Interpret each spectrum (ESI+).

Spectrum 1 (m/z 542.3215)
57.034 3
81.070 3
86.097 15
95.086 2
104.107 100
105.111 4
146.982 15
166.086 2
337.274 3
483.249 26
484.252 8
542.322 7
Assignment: C26H50NNaO7P+; most likely C26H50NO7P as [M+Na]+. No structure assigned. Likely class: Glycerophospholipids. Retention time: 5.1 min.
Peak formulas, by exact mass: 86.097 C5H12N+; 104.107 C5H14NO+; 146.982 C2H5NaO4P+; 483.249 C23H41NaO7P+; 542.322 C26H50NNaO7P+ (precursor)

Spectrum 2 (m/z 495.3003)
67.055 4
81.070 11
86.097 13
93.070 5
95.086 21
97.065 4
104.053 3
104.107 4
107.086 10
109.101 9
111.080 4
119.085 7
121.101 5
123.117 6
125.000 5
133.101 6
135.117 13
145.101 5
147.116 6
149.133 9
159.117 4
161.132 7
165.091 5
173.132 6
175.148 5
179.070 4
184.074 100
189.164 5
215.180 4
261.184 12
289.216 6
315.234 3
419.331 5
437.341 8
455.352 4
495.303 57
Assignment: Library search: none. Tentative formulas, best first: C25H43N4O4S+, score 0.09. Small ions: 173.132 C13H17+, 161.132 C12H17+, 149.133 C11H17+, 147.116 C11H15+, 135.117 C10H15+, 133.101 C10H13+, 123.117 C9H15+, 121.101 C9H13+, 119.085 C9H11+, 109.101 C8H13+, 107.086 C8H11+, 95.086 C7H11+, 93.070 C7H9+, 86.097 C5H12N+, 81.070 C6H9+. Retention time: 5.1 min.

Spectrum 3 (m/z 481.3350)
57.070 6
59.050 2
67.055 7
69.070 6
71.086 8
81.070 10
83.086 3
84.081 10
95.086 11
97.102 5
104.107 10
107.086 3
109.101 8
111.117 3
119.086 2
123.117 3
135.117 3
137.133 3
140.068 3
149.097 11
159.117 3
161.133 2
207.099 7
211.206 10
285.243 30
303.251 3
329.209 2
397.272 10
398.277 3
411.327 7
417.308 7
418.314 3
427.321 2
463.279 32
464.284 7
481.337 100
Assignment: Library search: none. No confident formula. Small ions: 161.133 C12H17+, 159.117 C12H15+, 149.097 C10H13O+, 137.133 C10H17+, 135.117 C10H15+, 123.117 C9H15+, 119.086 C9H11+, 111.117 C8H15+, 109.101 C8H13+, 107.086 C8H11+, 104.107 C5H14NO+, 97.102 C7H13+, 95.086 C7H11+, 84.081 C5H10N+, 83.086 C6H11+, 81.070 C6H9+, 71.086 C5H11+, 69.070 C5H9+, 67.055 C5H7+, 59.050 C3H7O+, 57.070 C4H9+. Retention time: 5.1 min.

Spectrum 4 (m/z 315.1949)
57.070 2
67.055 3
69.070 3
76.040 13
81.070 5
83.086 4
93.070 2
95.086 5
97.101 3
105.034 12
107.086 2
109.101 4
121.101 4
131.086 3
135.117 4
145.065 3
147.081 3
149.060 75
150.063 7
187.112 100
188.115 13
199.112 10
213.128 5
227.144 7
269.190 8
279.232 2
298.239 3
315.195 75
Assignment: [M+H]+ of C20H26O3; best candidate, uncertain: CC(C)c1ccc2c(c1)C(=O)CC1C(C)(C(=O)O)CCCC21C. Likely class: Prenol lipids. Retention time: 5.1 min.
Candidates for C20H26O3 [M+H]+, with the chance of each: CC(C)c1ccc2c(c1)C(=O)CC1C(C)(C(=O)O)CCCC21C: 67%; CC(C)c1ccc2c(c1)CC(=O)C1C(C)(C(=O)O)CCCC21C: 5%; CC(C)c1ccc2c(c1)C(=O)CC1(C)C(C(=O)O)CCCC21C: 4%; CC(C)c1ccc2c(c1)C(=O)CC1C(C)(OC=O)CCCC21C: 3%; other: 21%
Peak formulas, by exact mass: 81.070 C6H9+; 83.086 C6H11+; 95.086 C7H11+; 105.034 C7H5O+; 109.101 C8H13+; 135.117 C10H15+; 149.060 C9H9O2+; 187.112 C13H15O+; 199.112 C14H15O+; 213.128 C15H17O+; 227.144 C16H19O+; 269.190 C19H25O+; 315.195 C20H27O3+ (precursor)

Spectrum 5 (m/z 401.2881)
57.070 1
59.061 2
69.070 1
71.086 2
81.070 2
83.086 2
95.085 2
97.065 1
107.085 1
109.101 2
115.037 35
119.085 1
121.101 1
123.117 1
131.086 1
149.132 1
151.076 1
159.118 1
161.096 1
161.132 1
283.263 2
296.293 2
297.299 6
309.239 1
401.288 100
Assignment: Best ion formula, uncertain: C20H42NaO6+. This scan alone may not settle the call. Retention time: 5.1 min.
Peak formulas, by exact mass: 71.086 C5H11+; 81.070 C6H9+; 83.086 C6H11+; 95.085 C7H11+; 109.101 C8H13+; 115.037 C3H8NaO3+; 283.263 C18H35O2+; 401.288 C20H42NaO6+ (precursor)

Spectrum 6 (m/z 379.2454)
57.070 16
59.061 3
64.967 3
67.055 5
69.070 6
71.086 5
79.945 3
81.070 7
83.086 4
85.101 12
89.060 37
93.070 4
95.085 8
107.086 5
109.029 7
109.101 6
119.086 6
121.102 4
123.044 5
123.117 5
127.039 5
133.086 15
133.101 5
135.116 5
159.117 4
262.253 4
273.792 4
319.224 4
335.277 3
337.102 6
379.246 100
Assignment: Best ion formula, uncertain: C20H36NaO5+. Another ion of the same compound would help confirm this. Retention time: 5.1 min.
Peak formulas, by exact mass: 57.070 C4H9+; 67.055 C5H7+; 69.070 C5H9+; 71.086 C5H11+; 81.070 C6H9+; 83.086 C6H11+; 85.101 C6H13+; 93.070 C7H9+; 95.085 C7H11+; 107.086 C8H11+; 109.029 C6H5O2+; 109.101 C8H13+; 119.086 C9H11+; 121.102 C9H13+; 123.044 C7H7O2+; 123.117 C9H15+; 127.039 C6H7O3+; 133.101 C10H13+; 135.116 C10H15+; 159.117 C12H15+; 319.224 C18H32NaO3+; 379.246 C20H36NaO5+ (precursor)

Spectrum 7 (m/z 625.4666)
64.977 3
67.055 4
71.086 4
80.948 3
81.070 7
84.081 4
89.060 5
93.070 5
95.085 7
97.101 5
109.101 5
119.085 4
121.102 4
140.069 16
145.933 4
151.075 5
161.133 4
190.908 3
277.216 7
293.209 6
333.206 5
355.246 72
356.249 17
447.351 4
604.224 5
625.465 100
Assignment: C34H66NaO8+; most likely C34H66O8 as [M+Na]+. No structure assigned. Likely class: Fatty Acyls. Another ion of the same compound would help confirm this. Retention time: 5.1 min.
Peak formulas, by exact mass: 67.055 C5H7+; 71.086 C5H11+; 81.070 C6H9+; 93.070 C7H9+; 95.085 C7H11+; 97.101 C7H13+; 109.101 C8H13+; 119.085 C9H11+; 121.102 C9H13+; 151.075 C9H11O2+; 161.133 C12H17+; 293.209 C16H30NaO3+; 333.206 C20H29O4+; 355.246 C18H36NaO5+; 625.465 C34H66NaO8+ (precursor)

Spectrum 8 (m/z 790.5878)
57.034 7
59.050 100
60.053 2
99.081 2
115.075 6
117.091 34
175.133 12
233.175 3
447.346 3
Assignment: [M+NH4]+ of C39H80O14, probably CC(O)COC(C)COC(C)COC(C)COC(C)COC(C)COC(C)COC(C)COC(C)COC(C)COC(C)COC(C)COC(C)CO. Likely class: Organooxygen compounds. Retention time: 5.2 min.
Candidates for C39H80O14 [M+NH4]+, with the chance of each: CC(O)COC(C)COC(C)COC(C)COC(C)COC(C)COC(C)COC(C)COC(C)COC(C)COC(C)COC(C)COC(C)CO: 77%; other: 23%
Peak formulas, by exact mass: 57.034 C3H5O+; 59.050 C3H7O+; 115.075 C6H11O2+; 117.091 C6H13O2+; 175.133 C9H19O3+

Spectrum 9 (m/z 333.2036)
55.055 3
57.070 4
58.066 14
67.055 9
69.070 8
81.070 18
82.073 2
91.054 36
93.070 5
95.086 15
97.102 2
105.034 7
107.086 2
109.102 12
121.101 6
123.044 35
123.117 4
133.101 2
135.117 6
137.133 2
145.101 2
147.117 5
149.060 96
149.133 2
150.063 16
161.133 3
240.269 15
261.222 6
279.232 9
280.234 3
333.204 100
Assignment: Best ion formula, uncertain: C18H30NaO4+. Retention time: 5.2 min.
Peak formulas, by exact mass: 57.070 C4H9+; 67.055 C5H7+; 69.070 C5H9+; 81.070 C6H9+; 91.054 C7H7+; 93.070 C7H9+; 95.086 C7H11+; 105.034 C7H5O+; 109.102 C8H13+; 121.101 C9H13+; 123.044 C7H7O2+; 123.117 C9H15+; 135.117 C10H15+; 147.117 C11H15+; 149.060 C9H9O2+; 333.204 C18H30NaO4+ (precursor)

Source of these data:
Organism: Mus musculus
Acquired on: QExactive
Preparation in this study: Fecal pellets dried, homogenized, extracted with 50% methanol, resuspended in 50:50 methanol/water. UHPLC Kinetex C18 with water/acetonitrile 0.1% formic acid gradient, Q Exactive, positive mode, data-dependent MS2.
This injection: time: 2 weeks; material: feces; strain: DBA/2J
Study: Mouse Paroxetine administration
Keywords: fecal metabolome, paroxetine, mouse
Accession: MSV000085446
